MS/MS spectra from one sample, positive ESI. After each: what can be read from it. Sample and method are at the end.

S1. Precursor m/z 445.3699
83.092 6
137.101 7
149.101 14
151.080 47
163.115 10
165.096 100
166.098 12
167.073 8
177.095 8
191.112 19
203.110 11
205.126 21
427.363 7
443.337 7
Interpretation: Ion formula C29H49O3+; adduct and structure open. A better scan would help confirm this. Much of the strong signal is not assigned to this ion. Elutes at 8.4 min.

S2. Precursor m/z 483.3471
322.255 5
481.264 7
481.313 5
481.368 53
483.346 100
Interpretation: Ion formula probably C29H48NaO4+. This ion alone may not settle the call. Elutes at 8.6 min.

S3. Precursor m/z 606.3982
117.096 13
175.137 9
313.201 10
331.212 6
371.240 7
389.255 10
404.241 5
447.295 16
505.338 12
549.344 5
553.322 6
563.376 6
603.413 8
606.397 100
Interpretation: No confident match or formula. Elutes at 8.7 min.

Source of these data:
Organism or sample type: Mus musculus
Instrument: impact
Infection phase: post
Treatment: Trypanosoma cruzi infection (CL+Luc)
Time: day 35 post-infection
Method: LC-MS C18 positive ESI, maXis Impact
Extract: 50% methanol
Material: feces
Health: Chagas disease (infected)
Latitude and longitude as deposited: 32.84 N, 117.26 W
